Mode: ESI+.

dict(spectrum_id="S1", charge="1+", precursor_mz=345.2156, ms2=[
    (55.0547,0.084,"C4H7+"),
    (70.0655,0.094,"C4H8N+"),
    (72.0811,1.000,"C4H10N+"),
    (84.0812,0.055,"C5H10N+"),
    (86.0969,0.392,"C5H12N+"),
    (87.0556,0.112,"C3H7N2O+"),
    (98.0240,0.129,"C4H4NO2+"),
    (107.0496,0.115,"C7H7O+"),
    (110.0244,0.050,"C5H4NO2+"),
    (124.0765,0.079,"C7H10NO+"),
    (127.0872,0.297,"C6H11N2O+"),
    (132.1026,0.063,"C6H14NO2+"),
    (137.0602,0.060,"C8H9O2+"),
    (141.1029,0.315,"C7H13N2O+"),
    (152.0712,0.066,"C8H10NO2+ (C7H19N3O3 lost)"),
    (155.1181,0.074,"C8H15N2O+ (C7H14N2O4 lost)"),
    (169.0980,0.234,"C8H13N2O2+ (C7H16N2O3 lost)"),
    (186.1246,0.958,"C8H16N3O2+ (C7H13NO3 lost)"),
    (200.1395,0.211,"C9H18N3O2+ (C6H11NO3 lost)"),
    (214.1198,0.532,"C9H16N3O3+ (C6H13NO2 lost)"),
    (228.1357,0.112,"C10H18N3O3+ (C5H11NO2 lost)"),
    (241.1560,0.065,"C12H21N2O3+ (C3H8N2O2 lost)")
])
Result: C15H29N4O5+; most likely C15H28N4O5 as [M+H]+. No structure assigned. This scan alone may not settle the call. Retention 222 s.
Candidates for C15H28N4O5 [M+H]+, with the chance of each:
Val-Asn-Ile, CCC(C)C(NC(=O)C(CC(N)=O)NC(=O)C(N)C(C)C)C(=O)O (14%)
Val-Asn-Leu, CC(C)CC(NC(=O)C(CC(N)=O)NC(=O)C(N)C(C)C)C(=O)O (12%)
none of these (74%)

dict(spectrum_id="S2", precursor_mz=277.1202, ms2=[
    (61.0111,0.031),
    (70.0655,0.093,"C4H8N+"),
    (84.0448,0.338,"C4H6NO+ (C10H11NO3 lost)"),
    (118.0693,0.111),
    (120.0814,1.000,"C8H10N+ (C6H7NO4 lost)"),
    (186.0924,0.061,"C12H12NO+ (C2H5NO3 lost)"),
    (231.1138,0.292,"C13H15N2O2+ (CH2O2 lost)"),
    (259.1086,0.285,"C14H15N2O3+ (H2O lost)"),
    (263.0527,0.020),
    (277.1204,0.035,"precursor")
])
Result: [M+H]+ of C14H16N2O4; a weak lead is 3-(5-benzyl-3,6-dioxopiperazin-2-yl)propanoic acid, O=C(O)CCC1NC(=O)C(Cc2ccccc2)NC1=O or something close to it. Retention 222 s.
Candidates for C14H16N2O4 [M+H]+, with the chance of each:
3-(5-benzyl-3,6-dioxopiperazin-2-yl)propanoic acid, O=C(O)CCC1NC(=O)C(Cc2ccccc2)NC1=O (65%)
none of these (35%)

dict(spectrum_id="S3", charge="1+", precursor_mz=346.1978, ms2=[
    (72.0808,0.545,"C4H10N+"),
    (86.0965,1.000,"C5H12N+"),
    (126.1060,0.056),
    (185.1652,0.428,"C10H21N2O+ (C5H7NO5 lost)"),
    (213.1595,0.257,"C11H21N2O2+ (C4H7NO4 lost)"),
    (223.9211,0.049),
    (327.3665,0.054),
    (331.6501,0.051)
])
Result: [M+H]+ of C15H27N3O6; a weak lead is Leu-Asp-Val, CC(C)CC(N)C(=O)NC(CC(=O)O)C(=O)NC(C(=O)O)C(C)C or something close to it. Retention 166 s.

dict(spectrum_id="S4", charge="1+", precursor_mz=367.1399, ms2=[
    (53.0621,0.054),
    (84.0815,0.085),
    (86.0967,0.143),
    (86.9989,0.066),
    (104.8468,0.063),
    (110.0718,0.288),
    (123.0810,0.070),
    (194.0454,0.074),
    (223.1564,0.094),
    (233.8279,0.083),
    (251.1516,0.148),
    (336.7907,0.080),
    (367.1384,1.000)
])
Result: By mass alone: 86.0967 C5H12N+, 84.0815 C5H10N+. Retention 184 s.

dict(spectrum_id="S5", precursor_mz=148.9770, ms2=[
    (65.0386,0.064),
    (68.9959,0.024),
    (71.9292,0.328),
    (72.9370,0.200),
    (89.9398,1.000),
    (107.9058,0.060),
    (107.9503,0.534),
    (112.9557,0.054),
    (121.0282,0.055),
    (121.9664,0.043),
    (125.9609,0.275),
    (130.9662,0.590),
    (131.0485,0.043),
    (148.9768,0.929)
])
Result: Reads as inorganic or metal-containing ion. Retention 157 s.

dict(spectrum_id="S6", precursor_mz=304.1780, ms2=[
    (70.0656,0.111,"C4H8N+"),
    (72.0812,0.147,"C4H10N+"),
    (86.0969,0.168,"C5H12N+"),
    (91.0546,0.115,"C7H7+"),
    (98.0607,0.301,"C5H8NO+"),
    (107.0497,1.000,"C7H7O+ (C8H15N5O lost)"),
    (113.0606,0.102,"C6H9O2+ (C9H13N5 lost)"),
    (113.0713,0.074,"C5H9N2O+ (C10H13N3O lost)"),
    (116.0712,0.093,"C5H10NO2+ (C10H12N4 lost)"),
    (120.0813,0.117,"C8H10N+ (C7H12N4O2 lost)"),
    (130.0657,0.131,"C9H8N+ (C6H14N4O2 lost)"),
    (131.0739,0.060),
    (159.1133,0.123,"C7H15N2O2+ (C8H7N3 lost)"),
    (180.8892,0.078),
    (187.1088,0.059),
    (200.1080,0.134,"C13H14NO+ (C2H8N4O lost)"),
    (208.8833,0.074),
    (217.1350,0.273,"C13H17N2O+ (C2H5N3O lost)"),
    (226.8950,0.149),
    (245.1295,0.619,"C14H17N2O2+ (CH5N3 lost)"),
    (287.1512,0.055,"C15H19N4O2+ (NH3 lost)"),
    (304.1783,0.776,"precursor")
])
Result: [M+H]+ of C15H21N5O2; probably N=C(N)NCCCC1NC(=O)C(Cc2ccccc2)NC1=O or a near isomer. Retention 189 s.
Candidates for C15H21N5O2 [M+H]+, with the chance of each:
N=C(N)NCCCC1NC(=O)C(Cc2ccccc2)NC1=O (72%)
none of these (28%)

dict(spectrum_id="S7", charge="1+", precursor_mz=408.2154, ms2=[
    (65.0940,0.031),
    (69.0702,0.032),
    (70.0655,0.060,"C4H8N+"),
    (72.0811,0.064,"C4H10N+"),
    (84.0812,0.051,"C5H10N+"),
    (86.0969,0.949,"C5H12N+"),
    (86.9848,0.032),
    (120.0814,1.000,"C8H10N+"),
    (129.1025,0.043,"C6H13N2O+"),
    (129.9149,0.035),
    (130.0503,0.048,"C5H8NO3+"),
    (148.0612,0.052,"C5H10NO4+"),
    (233.1657,0.427,"C14H21N2O+ (C6H9NO5 lost)"),
    (261.1613,0.232,"C15H21N2O2+ (C5H9NO4 lost)"),
    (295.1295,0.093,"C14H19N2O5+ (C6H11NO lost)")
])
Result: C20H30N3O6+; most likely C20H29N3O6 as [M+H]+. No structure assigned. Likely class: Polypeptides. Retention 221 s.
Candidates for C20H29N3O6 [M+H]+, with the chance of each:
Leu-Phe-Glu, CC(C)CC(N)C(=O)NC(Cc1ccccc1)C(=O)NC(CCC(=O)O)C(=O)O (28%)
Ile-Phe-Glu, CCC(C)C(N)C(=O)NC(Cc1ccccc1)C(=O)NC(CCC(=O)O)C(=O)O (17%)
none of these (55%)

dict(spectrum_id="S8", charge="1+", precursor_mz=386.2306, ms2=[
    (55.0548,0.020),
    (67.0546,0.022),
    (70.0655,0.026),
    (81.0701,0.022),
    (83.0609,0.130,"C4H7N2+"),
    (86.0966,0.021),
    (93.0452,0.066,"C5H5N2+"),
    (95.0607,0.160,"C5H7N2+"),
    (97.1018,0.023),
    (110.0719,0.949,"C5H8N3+"),
    (111.0556,0.022),
    (112.0876,0.060,"C5H10N3+"),
    (113.0716,0.020),
    (156.0776,0.170,"C6H10N3O2+"),
    (340.2248,0.198,"C17H30N3O4+ (CH2O2 lost)"),
    (341.2077,0.024),
    (386.2300,1.000,"precursor")
])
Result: Ion formula probably C18H32N3O6+. Retention 207 s.

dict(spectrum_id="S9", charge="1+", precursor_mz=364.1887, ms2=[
    (70.0655,1.000,"C4H8N+"),
    (74.0604,0.084,"C3H8NO+"),
    (84.0449,0.042,"C4H6NO+"),
    (86.0967,0.113,"C5H12N+"),
    (95.9032,0.025),
    (120.0813,0.118,"C8H10N+"),
    (123.0805,0.022),
    (139.9596,0.026),
    (166.0865,0.051,"C9H12NO2+ (C9H14N2O3 lost)"),
    (171.1137,0.142,"C8H15N2O2+ (C10H11NO3 lost)"),
    (181.0996,0.024),
    (187.1451,0.074,"C9H19N2O2+ (C9H7NO3 lost)"),
    (199.1089,0.209,"C9H15N2O3+ (C9H11NO2 lost)"),
    (215.1411,0.024),
    (217.1192,0.025),
    (221.1292,0.029),
    (245.1274,0.023),
    (267.0768,0.027),
    (267.1355,0.100,"C13H19N2O4+ (C5H7NO lost)"),
    (268.1033,0.030),
    (349.8814,0.024),
    (364.1886,0.177,"precursor")
])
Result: [M+H]+ of C18H25N3O5; probably Pro-Thr-Phe, CC(O)C(NC(=O)C1CCCN1)C(=O)NC(Cc1ccccc1)C(=O)O or a near isomer. Retention 221 s.
Candidates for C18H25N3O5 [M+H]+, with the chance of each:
Pro-Thr-Phe, CC(O)C(NC(=O)C1CCCN1)C(=O)NC(Cc1ccccc1)C(=O)O (72%)
none of these (28%)

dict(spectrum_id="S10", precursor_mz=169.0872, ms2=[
    (61.9560,0.027),
    (69.0342,0.030),
    (79.0546,0.128,"C6H7+ (C3H6O3 lost)"),
    (79.0951,0.028),
    (81.0703,0.637,"C6H9+ (C3H4O3 lost)"),
    (95.0860,0.092,"C7H11+ (C2H2O3 lost)"),
    (98.0971,0.027),
    (99.0810,0.030),
    (109.0654,1.000,"C7H9O+ (C2H4O2 lost)"),
    (111.0081,0.121,"C5H3O3+ (C4H10 lost)"),
    (111.0447,0.148,"C6H7O2+ (C3H6O lost)"),
    (122.8443,0.029),
    (123.0811,0.521,"C8H11O+ (CH2O2 lost)"),
    (126.0319,0.188),
    (127.0759,0.060,"C7H11O2+ (C2H2O lost)"),
    (141.0554,0.562,"C7H9O3+ (C2H4 lost)"),
    (141.0918,0.040,"C8H13O2+ (CO lost)"),
    (141.1393,0.031),
    (151.8439,0.026),
    (169.0876,0.055,"precursor")
])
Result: C9H13O3+; most likely C9H12O3 as [M+H]+. No structure assigned. This scan alone may not settle the call. Retention 212 s.

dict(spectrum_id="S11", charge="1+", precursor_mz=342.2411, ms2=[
    (69.0702,0.047,"C5H9+"),
    (70.0656,0.203,"C4H8N+"),
    (86.0968,1.000,"C5H12N+"),
    (116.0712,0.648,"C5H10NO2+"),
    (124.0799,0.022),
    (199.1811,0.230,"C11H23N2O+ (C6H9NO3 lost)"),
    (225.8003,0.029),
    (227.1765,0.196,"C12H23N2O2+ (C5H9NO2 lost)")
])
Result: [M+H]+ of C17H31N3O4; a weak lead is Ile-Ile-Pro, CCC(C)C(N)C(=O)NC(C(=O)N1CCCC1C(=O)O)C(C)CC or something close to it. Retention 233 s.
Candidates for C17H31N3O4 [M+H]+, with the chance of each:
Ile-Ile-Pro, CCC(C)C(N)C(=O)NC(C(=O)N1CCCC1C(=O)O)C(C)CC (25%)
Ile-Leu-Pro, CCC(C)C(N)C(=O)NC(CC(C)C)C(=O)N1CCCC1C(=O)O (8%)
Leu-Ile-Pro, CCC(C)C(NC(=O)C(N)CC(C)C)C(=O)N1CCCC1C(=O)O (5%)
Leu-Leu-Pro, CC(C)CC(N)C(=O)NC(CC(C)C)C(=O)N1CCCC1C(=O)O (5%)
none of these (57%)

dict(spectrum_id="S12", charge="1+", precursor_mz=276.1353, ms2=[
    (53.9703,0.034),
    (60.8960,0.032),
    (79.0545,0.055,"C6H7+ (C8H11N3O3 lost)"),
    (86.0968,0.050,"C5H12N+ (C9H6N2O3 lost)"),
    (99.0558,0.116,"C4H7N2O+ (C10H11NO2 lost)"),
    (118.0655,0.060,"C8H8N+ (C6H10N2O3 lost)"),
    (130.0656,0.062,"C9H8N+ (C5H10N2O3 lost)"),
    (132.0821,0.092,"C9H10N+ (C5H8N2O3 lost)"),
    (144.0818,0.091,"C10H10N+ (C4H8N2O3 lost)"),
    (146.0608,0.505,"C9H8NO+ (C5H10N2O2 lost)"),
    (157.8379,0.040),
    (188.0715,1.000,"C11H10NO2+ (C3H8N2O lost)"),
    (205.0979,0.641,"C11H13N2O2+ (C3H5NO lost)"),
    (241.1081,0.060),
    (276.1353,0.191,"precursor")
])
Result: C14H18N3O3+; most likely C14H17N3O3 as [M+H]+. No structure assigned. Retention 210 s.
Candidates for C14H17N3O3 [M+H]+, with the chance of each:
Alanyl-tryptophan, CC(N)C(=O)NC(Cc1c[nH]c2ccccc12)C(=O)O (19%)
none of these (81%)

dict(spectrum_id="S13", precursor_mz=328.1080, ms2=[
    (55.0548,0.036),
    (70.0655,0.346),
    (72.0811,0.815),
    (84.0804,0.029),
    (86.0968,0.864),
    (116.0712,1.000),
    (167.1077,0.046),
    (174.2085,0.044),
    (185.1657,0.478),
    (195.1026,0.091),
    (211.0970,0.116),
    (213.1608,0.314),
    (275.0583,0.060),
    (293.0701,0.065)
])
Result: By mass alone: 116.0712 C5H10NO2+, 86.0968 C5H12N+, 72.0811 C4H10N+, 70.0655 C4H8N+. Retention 219 s.

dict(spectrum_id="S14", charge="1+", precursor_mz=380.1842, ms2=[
    (55.0549,0.035),
    (56.0500,0.025),
    (70.0655,0.069,"C4H8N+"),
    (72.0812,0.699,"C4H10N+"),
    (84.0813,0.052,"C5H10N+"),
    (86.0970,0.083,"C5H12N+"),
    (97.9308,0.021),
    (100.9799,0.023),
    (120.0815,1.000,"C8H10N+"),
    (171.1505,0.031),
    (179.2303,0.023),
    (199.1445,0.033),
    (219.1504,0.316,"C13H19N2O+ (C5H7NO5 lost)"),
    (247.1452,0.187,"C14H19N2O2+ (C4H7NO4 lost)"),
    (281.1148,0.097,"C13H17N2O5+ (C5H9NO lost)"),
    (348.0078,0.025),
    (362.9004,0.032)
])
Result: [M+H]+ of C18H25N3O6; a weak lead is Val-Phe-Asp, CC(C)C(N)C(=O)NC(Cc1ccccc1)C(=O)NC(CC(=O)O)C(=O)O or something close to it. Retention 203 s.
Candidates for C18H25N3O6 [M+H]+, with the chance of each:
Val-Phe-Asp, CC(C)C(N)C(=O)NC(Cc1ccccc1)C(=O)NC(CC(=O)O)C(=O)O (63%)
none of these (37%)

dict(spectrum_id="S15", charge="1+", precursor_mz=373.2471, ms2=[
    (69.0702,0.038),
    (70.0654,0.032),
    (72.0812,0.073,"C4H10N+"),
    (84.0448,0.199,"C4H6NO+"),
    (84.0807,0.047,"C5H10N+"),
    (86.0968,1.000,"C5H12N+"),
    (101.0718,0.041,"C4H9N2O+"),
    (130.0508,0.447,"C5H8NO3+"),
    (147.0772,0.682,"C5H11N2O3+"),
    (199.1818,0.144,"C11H23N2O+ (C6H10N2O4 lost)"),
    (227.1765,0.103,"C12H23N2O2+ (C5H10N2O3 lost)"),
    (260.1621,0.088,"C11H22N3O4+ (C6H11NO lost)")
])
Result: [M+H]+ of C17H32N4O5; a weak lead is Ile-Ile-Gln, CCC(C)C(N)C(=O)NC(C(=O)NC(CCC(N)=O)C(=O)O)C(C)CC or something close to it. Retention 198 s.
Candidates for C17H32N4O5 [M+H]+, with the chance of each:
Leu-Leu-Gln, CC(C)CC(N)C(=O)NC(CC(C)C)C(=O)NC(CCC(N)=O)C(=O)O (12%)
Ile-Ile-Gln, CCC(C)C(N)C(=O)NC(C(=O)NC(CCC(N)=O)C(=O)O)C(C)CC (9%)
Leu-Ile-Gln, CCC(C)C(NC(=O)C(N)CC(C)C)C(=O)NC(CCC(N)=O)C(=O)O (8%)
Ile-Leu-Gln, CCC(C)C(N)C(=O)NC(CC(C)C)C(=O)NC(CCC(N)=O)C(=O)O (7%)
none of these (64%)

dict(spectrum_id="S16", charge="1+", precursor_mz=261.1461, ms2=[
    (56.0500,0.062,"C3H6N+"),
    (65.0341,0.021),
    (84.0448,1.000,"C4H6NO+ (C7H15NO4 lost)"),
    (86.0968,0.968,"C5H12N+ (C6H9NO5 lost)"),
    (87.0997,0.024),
    (102.0556,0.161,"C4H8NO2+ (C7H13NO3 lost)"),
    (113.0711,0.024),
    (129.0668,0.074,"C5H9N2O2+ (C6H12O3 lost)"),
    (132.1027,0.511,"C6H14NO2+ (C5H7NO3 lost)"),
    (141.0665,0.057,"C6H9N2O2+ (C5H12O3 lost)"),
    (159.1035,0.024),
    (167.0830,0.032),
    (197.1295,0.508,"C10H17N2O2+ (CH2O2 + H2O lost)"),
    (225.1239,0.048,"C11H17N2O3+ (2 H2O lost)"),
    (231.2740,0.025),
    (243.1351,0.728,"C11H19N2O4+ (H2O lost)")
])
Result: [M+H]+ of C11H20N2O5; a weak lead is Glu-Leu, CC(C)CC(NC(=O)C(N)CCC(=O)O)C(=O)O or something close to it. Retention 178 s.
Candidates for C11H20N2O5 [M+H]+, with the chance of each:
Glu-Leu, CC(C)CC(NC(=O)C(N)CCC(=O)O)C(=O)O (41%)
none of these (59%)

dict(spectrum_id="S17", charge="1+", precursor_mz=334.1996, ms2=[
    (56.0500,0.142,"C3H6N+"),
    (70.0656,0.199,"C4H8N+"),
    (74.0604,0.778,"C3H8NO+"),
    (84.0450,0.113,"C4H6NO+"),
    (84.0811,0.071,"C5H10N+"),
    (86.0968,0.648,"C5H12N+"),
    (112.0764,0.291,"C6H10NO+"),
    (130.0660,0.121,"C9H8N+"),
    (130.0872,1.000,"C6H12NO2+"),
    (132.1027,0.186,"C6H14NO2+"),
    (141.0669,0.069,"C6H9N2O2+ (C8H19NO4 lost)"),
    (157.0980,0.193,"C7H13N2O2+ (C7H15NO4 lost)"),
    (158.0610,0.220,"C10H8NO+ (C4H20N2O5 lost)"),
    (175.0875,0.219,"C10H11N2O+ (C4H17NO5 lost)"),
    (175.1085,0.480,"C7H15N2O3+ (C7H13NO3 lost)"),
    (185.0944,0.057,"C8H13N2O3+ (C6H15NO3 lost)"),
    (203.1036,0.784,"C8H15N2O4+ (C6H13NO2 lost)"),
    (221.0932,0.511,"C11H13N2O3+ (C3H15NO3 lost)"),
    (233.1506,0.166,"C10H21N2O4+ (C4H7NO2 lost)"),
    (272.1619,0.206,"C12H22N3O4+ (C2H6O2 lost)"),
    (316.1518,0.070),
    (316.1891,0.089,"C14H26N3O5+ (H2O lost)")
])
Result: C14H28N3O6+; most likely C14H27N3O6 as [M+H]+. No structure assigned. This scan alone may not settle the call. Retention 203 s.

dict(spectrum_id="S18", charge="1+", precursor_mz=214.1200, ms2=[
    (55.0547,0.078,"C4H7+ (C5H9N3O3 lost)"),
    (72.0811,1.000,"C4H10N+ (C5H6N2O3 lost)"),
    (82.0655,0.112,"C5H8N+ (C4H8N2O3 lost)"),
    (87.0557,0.193,"C3H7N2O+ (C6H9NO2 lost)"),
    (96.0814,0.057,"C6H10N+ (C3H6N2O3 lost)"),
    (98.0241,0.092,"C4H4NO2+ (C5H12N2O lost)"),
    (124.0765,0.084,"C7H10NO+ (C2H6N2O2 lost)"),
    (127.0873,0.285,"C6H11N2O+ (C3H5NO2 lost)"),
    (141.1028,0.244,"C7H13N2O+ (C2H3NO2 lost)"),
    (142.8786,0.037),
    (169.0982,0.204,"C8H13N2O2+ (CH3NO lost)"),
    (186.1247,0.338,"C8H16N3O2+ (CO lost)")
])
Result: The ion is C9H16N3O3+. Retention 179 s.
Candidates, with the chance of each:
Asn-Val, CC(C)C(NC(=O)C(N)CC(N)=O)C(=O)O as [M+H-H2O]+ (22%)
2-[(2S,5S)-3,6-dioxo-5-propan-2-ylpiperazin-2-yl]acetamide, CC(C)C1NC(=O)C(CC(N)=O)NC1=O as [M+H]+ (in silico) (13%)
none of these (65%)

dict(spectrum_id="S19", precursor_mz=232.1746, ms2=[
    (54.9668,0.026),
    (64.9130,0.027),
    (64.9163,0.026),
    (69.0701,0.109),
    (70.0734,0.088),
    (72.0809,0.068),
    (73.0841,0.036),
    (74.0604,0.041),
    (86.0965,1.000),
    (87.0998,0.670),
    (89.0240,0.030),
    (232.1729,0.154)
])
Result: [M+H]+ of C11H22N2O3; a weak lead is H-Ile-Val-OH, CCC(C)C(N)C(=O)NC(C(=O)O)C(C)C or something close to it. The selected precursor is its M+1 isotope peak. Retention 173 s.

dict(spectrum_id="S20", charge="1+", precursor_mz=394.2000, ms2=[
    (69.0704,0.081,"C5H9+"),
    (70.0655,0.041,"C4H8N+"),
    (72.0811,0.193,"C4H10N+"),
    (84.0449,0.022),
    (86.0968,1.000,"C5H12N+"),
    (120.0814,0.714,"C8H10N+"),
    (182.0827,0.023),
    (185.1660,0.154,"C10H21N2O+"),
    (213.1613,0.110,"C11H21N2O2+ (C8H7NO4 lost)"),
    (233.1659,0.295,"C14H21N2O+ (C5H7NO5 lost)"),
    (261.1608,0.138,"C15H21N2O2+ (C4H7NO4 lost)"),
    (281.1155,0.110,"C13H17N2O5+ (C6H11NO lost)")
])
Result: [M+H]+ of C19H27N3O6; a weak lead is Ile-Phe-Asp, CCC(C)C(N)C(=O)NC(Cc1ccccc1)C(=O)NC(CC(=O)O)C(=O)O or something close to it. Retention 223 s.
Candidates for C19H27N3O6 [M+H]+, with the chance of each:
Ile-Phe-Asp, CCC(C)C(N)C(=O)NC(Cc1ccccc1)C(=O)NC(CC(=O)O)C(=O)O (50%)
Leu-Phe-Asp, CC(C)CC(N)C(=O)NC(Cc1ccccc1)C(=O)NC(CC(=O)O)C(=O)O (9%)
none of these (41%)

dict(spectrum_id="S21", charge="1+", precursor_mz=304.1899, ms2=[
    (56.0501,0.142,"C3H6N+"),
    (72.0814,0.119,"C4H10N+"),
    (74.0604,0.779,"C3H8NO+"),
    (84.0448,0.083,"C4H6NO+"),
    (84.0814,0.098,"C5H10N+"),
    (86.0970,0.434,"C5H12N+"),
    (87.1004,0.061),
    (100.0764,0.331,"C5H10NO+"),
    (101.0715,0.228),
    (107.0501,0.386,"C7H7O+ (C11H19NO2 lost)"),
    (110.0601,0.081,"C6H8NO+ (C12H18O2 lost)"),
    (113.0604,0.191,"C6H9O2+ (C12H17NO lost)"),
    (127.0870,0.111),
    (132.1026,0.286,"C6H14NO2+ (C12H12O lost)"),
    (145.0981,1.000),
    (173.0930,0.990),
    (203.1397,0.110),
    (208.8841,0.092),
    (226.8949,0.117),
    (233.1519,0.086),
    (280.8704,0.073),
    (286.1780,0.111)
])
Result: Ion formula probably C18H26NO3+. Retention 203 s.

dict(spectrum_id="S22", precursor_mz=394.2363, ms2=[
    (69.0702,0.080,"C5H9+"),
    (70.0654,0.033),
    (72.0811,0.166,"C4H10N+"),
    (86.0968,1.000,"C5H12N+"),
    (120.0814,0.732,"C8H10N+"),
    (136.0765,0.023),
    (185.1660,0.170,"C10H21N2O+"),
    (213.1611,0.101,"C11H21N2O2+ (C9H11NO3 lost)"),
    (233.1659,0.229,"C14H21N2O+ (C6H11NO4 lost)"),
    (261.1606,0.109,"C15H21N2O2+ (C5H11NO3 lost)"),
    (281.1143,0.104,"C13H17N2O5+ (C7H15N lost)")
])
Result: C20H32N3O5+; most likely C20H31N3O5 as [M+H]+. No structure assigned. Likely class: Polypeptides. Retention 221 s.
Candidates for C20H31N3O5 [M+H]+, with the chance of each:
Ile-Val-Tyr, CCC(C)C(N)C(=O)NC(C(=O)NC(Cc1ccc(O)cc1)C(=O)O)C(C)C (6%)
Val-Ile-Tyr, CCC(C)C(NC(=O)C(N)C(C)C)C(=O)NC(Cc1ccc(O)cc1)C(=O)O (5%)
none of these (89%)

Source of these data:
Species: Mus musculus
MS platform: Q Exactive
Dataset: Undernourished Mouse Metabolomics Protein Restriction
